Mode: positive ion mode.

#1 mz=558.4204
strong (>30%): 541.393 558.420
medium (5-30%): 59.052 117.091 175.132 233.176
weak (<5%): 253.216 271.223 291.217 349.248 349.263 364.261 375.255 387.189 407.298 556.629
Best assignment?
Tentatively PPG (9), CC(O)COC(C)COC(C)COC(C)COC(C)COC(C)COC(C)COC(C)COC(C)CO (C27H56O10, [M+NH4]+). Confidence 0.66. Observed at 0.8 min.
Ranked candidates for C27H56O10 [M+NH4]+: PPG (9), CC(O)COC(C)COC(C)COC(C)COC(C)COC(C)COC(C)COC(C)COC(C)CO 0.66; not listed 0.34
Peak assignments: 558.420 C27H60NO10+ precursor; 541.393 C27H57O10+ loss of NH3; 291.217 C15H31O5+; 253.216 C16H29O2+; 233.176 C12H25O4+; 175.132 C9H19O3+; 117.091 C6H13O2+

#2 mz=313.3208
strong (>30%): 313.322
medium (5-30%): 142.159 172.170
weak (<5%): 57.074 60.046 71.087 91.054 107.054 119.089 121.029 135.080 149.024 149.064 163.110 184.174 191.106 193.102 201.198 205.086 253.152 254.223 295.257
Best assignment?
Likely formula C19H40N2O ([M+H]+, ion C19H41N2O+). Likely class: Carboxylic acids and derivatives. Confidence 0.85. Observed at 1.2 min.
Peak assignments: 313.322 C19H41N2O+ precursor; 172.170 C10H22NO+ loss of C9H19N; 142.159 C9H20N+ loss of C10H21NO; 91.054 C7H7+

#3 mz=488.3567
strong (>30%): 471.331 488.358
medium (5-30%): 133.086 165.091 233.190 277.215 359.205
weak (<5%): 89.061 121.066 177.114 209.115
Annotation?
Likely CC(C)(C)CC(C)(C)c1ccc(OCCOCCOCCOCCOCCOCCO)cc1 (C26H46O7, [M+NH4]+). Likely class: Benzene and substituted derivatives. Confidence 0.78. Observed at 1.3 min.
Ranked candidates for C26H46O7 [M+NH4]+: CC(C)(C)CC(C)(C)c1ccc(OCCOCCOCCOCCOCCOCCO)cc1 0.78; not listed 0.22
Peak assignments: 488.358 C26H50NO7+ precursor; 471.331 C26H47O7+ loss of NH3; 359.205 C18H31O7+ from *c1ccc(OCCOCCOCCOCCOCCOCCO)cc1; 233.190 C16H25O+ from *CCOc1ccc(C(C)(C)CC(C)(C)C)cc1; 165.091 C10H13O2+; 121.066 C8H9O+

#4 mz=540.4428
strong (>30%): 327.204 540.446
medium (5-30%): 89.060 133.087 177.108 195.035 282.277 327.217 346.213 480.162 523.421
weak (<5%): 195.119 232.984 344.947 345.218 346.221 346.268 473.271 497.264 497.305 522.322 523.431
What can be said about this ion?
Small ions: 133.087 C6H13O3+, 89.060 C4H9O2+. Possible markers: 133.087 (polyethylene glycol unit), 89.060 (polyethylene glycol unit). Observed at 2.2 min.

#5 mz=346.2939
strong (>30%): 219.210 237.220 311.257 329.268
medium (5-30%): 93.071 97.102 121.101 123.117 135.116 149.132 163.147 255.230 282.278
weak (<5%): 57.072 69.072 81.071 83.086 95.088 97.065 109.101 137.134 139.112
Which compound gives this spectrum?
Likely formula C19H36O4 ([M+NH4]+, ion C19H40NO4+). Likely class: Glycerolipids. Confidence 0.98. Observed at 2.3 min.
Peak assignments: 329.268 C19H37O4+ loss of NH3; 311.257 C19H35O3+ loss of H2O + NH3; 282.278 C18H36NO+ loss of CH2O2 + H2O; 237.220 C16H29O+ loss of C3H11NO3; 219.210 C16H27+ loss of C3H13NO4; 163.147 C12H19+ loss of C7H21NO4; 149.132 C11H17+ loss of C8H23NO4; 139.112 C9H15O+; 123.117 C9H15+; 121.101 C9H13+; 97.065 C6H9O+; 83.086 C6H11+

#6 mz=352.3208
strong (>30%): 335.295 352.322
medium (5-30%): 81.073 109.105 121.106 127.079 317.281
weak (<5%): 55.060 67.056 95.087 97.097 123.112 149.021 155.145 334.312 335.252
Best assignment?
The ion is C22H42NO2+. This scan alone may not settle the call. Confidence 0.96. Observed at 2.4 min.
Peak assignments: 352.322 C22H42NO2+ precursor; 335.295 C22H39O2+ loss of NH3; 334.312 C22H40NO+ loss of H2O

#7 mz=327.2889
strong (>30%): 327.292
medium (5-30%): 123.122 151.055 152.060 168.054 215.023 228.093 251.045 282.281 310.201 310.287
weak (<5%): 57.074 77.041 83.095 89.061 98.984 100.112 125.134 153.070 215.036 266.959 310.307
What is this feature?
The ion is C20H39O3+. This ion alone may not settle the call. Observed at 2.9 min.

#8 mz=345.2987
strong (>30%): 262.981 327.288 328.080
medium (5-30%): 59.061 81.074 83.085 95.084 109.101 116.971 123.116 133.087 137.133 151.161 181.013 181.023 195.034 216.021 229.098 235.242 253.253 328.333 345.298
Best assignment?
The ion is C20H41O4+. Observed at 3.0 min.

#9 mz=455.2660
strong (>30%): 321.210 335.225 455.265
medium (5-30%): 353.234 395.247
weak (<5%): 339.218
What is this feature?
Tentative formulas, best first: C21H43O8S+, score 0.47. Neutral losses: C2H4O2 to 395.247. Observed at 3.0 min.

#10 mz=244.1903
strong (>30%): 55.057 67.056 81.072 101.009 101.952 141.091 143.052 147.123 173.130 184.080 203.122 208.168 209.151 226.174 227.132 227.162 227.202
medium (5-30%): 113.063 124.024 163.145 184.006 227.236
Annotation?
Tentative composition C13H26NO3+. Some main peaks are unassigned, so the spectrum may be mixed. Observed at 3.1 min.

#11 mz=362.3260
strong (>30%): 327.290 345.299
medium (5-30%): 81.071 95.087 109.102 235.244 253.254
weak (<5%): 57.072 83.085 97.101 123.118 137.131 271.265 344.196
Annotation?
Probably MG 17:0, C20H40O4, as [M+NH4]+. Confidence 0.82. Observed at 3.1 min.
Peak assignments: 345.299 C20H41O4+ loss of NH3; 327.290 C20H39O3+ loss of H2O + NH3; 271.265 C17H35O2+ loss of C3H9NO2; 253.254 C17H33O+ loss of C3H11NO3; 109.102 C8H13+; 83.085 C6H11+

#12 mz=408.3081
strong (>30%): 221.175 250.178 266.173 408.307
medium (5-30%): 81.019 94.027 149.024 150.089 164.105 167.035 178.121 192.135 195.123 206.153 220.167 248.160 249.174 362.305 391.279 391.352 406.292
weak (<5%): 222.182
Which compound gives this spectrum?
Tentative composition C22H43NNaO4+. This ion alone may not settle the call. Confidence 0.72. Observed at 3.1 min.
Peak assignments: 408.307 C22H43NNaO4+ precursor; 362.305 C21H41NNaO2+ loss of CH2O2; 266.173 C13H25NNaO3+ loss of C9H18O; 250.178 C13H25NNaO2+ loss of C9H18O2; 221.175 C11H25O4+ loss of C11H18NNa; 220.167 C12H23NNaO+ loss of C10H20O3; 178.121 C9H17NNaO+; 164.105 C8H15NNaO+; 150.089 C7H13NNaO+; 94.027 C3H5NNaO+; 81.019 CH5O4+

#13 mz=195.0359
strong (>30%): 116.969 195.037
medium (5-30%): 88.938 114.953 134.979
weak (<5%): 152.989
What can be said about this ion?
Likely inorganic or metal-containing ion. Confidence 0.80. Observed at 3.2 min.

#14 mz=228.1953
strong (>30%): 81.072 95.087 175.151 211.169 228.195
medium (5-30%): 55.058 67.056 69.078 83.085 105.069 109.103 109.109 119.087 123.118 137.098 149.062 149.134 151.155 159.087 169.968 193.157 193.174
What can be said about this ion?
Neutral losses: NH3 to 211.169. Small ions: 83.085 C6H11+. Observed at 3.2 min.

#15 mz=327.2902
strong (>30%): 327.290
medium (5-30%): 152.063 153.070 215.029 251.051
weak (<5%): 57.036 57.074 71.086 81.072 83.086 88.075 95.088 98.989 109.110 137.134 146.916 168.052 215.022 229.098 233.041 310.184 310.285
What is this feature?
Small ions: 88.075 C4H10NO+, 83.086 C6H11+, 71.086 C5H11+. Observed at 3.2 min.

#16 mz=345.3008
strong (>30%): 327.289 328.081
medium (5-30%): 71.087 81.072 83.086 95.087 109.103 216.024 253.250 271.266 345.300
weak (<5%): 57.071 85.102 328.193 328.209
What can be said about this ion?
Likely formula C20H40O4 ([M+H]+, ion C20H41O4+). This scan alone may not settle the call. Confidence 0.71. Observed at 3.2 min.
Peak assignments: 345.300 C20H41O4+ precursor; 327.289 C20H39O3+ loss of H2O; 85.102 C6H13+; 83.086 C6H11+

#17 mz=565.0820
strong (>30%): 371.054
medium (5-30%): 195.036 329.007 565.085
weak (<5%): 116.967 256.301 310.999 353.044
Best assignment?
Tentative formulas, best first: C16H27N2O16P2+, score 0.21; C27H22N2O8PS+, score 0.08. Observed at 3.7 min.

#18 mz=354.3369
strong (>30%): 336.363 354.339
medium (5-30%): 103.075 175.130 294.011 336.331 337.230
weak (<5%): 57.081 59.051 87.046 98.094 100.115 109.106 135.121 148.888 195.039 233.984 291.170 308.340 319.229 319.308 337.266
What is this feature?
Tentative composition C22H44NO2+. This scan alone may not settle the call. Observed at 3.8 min.

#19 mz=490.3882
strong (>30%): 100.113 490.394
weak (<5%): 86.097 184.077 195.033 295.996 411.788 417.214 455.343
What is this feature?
Tentative formulas, best first: C30H52NO4+, score 0.60. Top candidate: [M+H]+ of C30H51NO4. Under C30H52NO4+: assigned ions: 100.113 C6H14N+, 86.097 C5H12N+. Observed at 3.8 min.

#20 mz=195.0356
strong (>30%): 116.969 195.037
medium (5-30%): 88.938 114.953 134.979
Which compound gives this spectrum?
Likely inorganic or metal-containing ion. Confidence 0.80. Observed at 4.5 min.

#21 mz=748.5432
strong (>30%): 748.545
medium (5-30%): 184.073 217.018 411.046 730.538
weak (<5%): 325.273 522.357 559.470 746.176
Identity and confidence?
Tentative composition C40H79NO9P+. Confidence 0.65. Observed at 4.6 min.
Peak assignments: 748.545 C40H79NO9P+ precursor; 730.538 C40H77NO8P+ loss of H2O; 184.073 C5H15NO4P+

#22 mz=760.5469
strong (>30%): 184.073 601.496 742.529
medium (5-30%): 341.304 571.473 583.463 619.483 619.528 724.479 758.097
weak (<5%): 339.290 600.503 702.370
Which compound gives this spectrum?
Tentative composition C41H79NO9P+. Likely class: Glycerophospholipids. Confidence 0.79. Observed at 4.7 min.
Peak assignments: 619.528 C39H71O5+ loss of C2H8NO4P; 619.483 C38H68O4P+ loss of C3H11NO5; 601.496 C35H70O5P+ loss of C6H9NO4; 341.304 C21H41O3+; 184.073 C5H15NO4P+

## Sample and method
Organism: Homo sapiens
Strain: HepG2
Method: positive mode QTOF
Material: cultured liver cells
Project: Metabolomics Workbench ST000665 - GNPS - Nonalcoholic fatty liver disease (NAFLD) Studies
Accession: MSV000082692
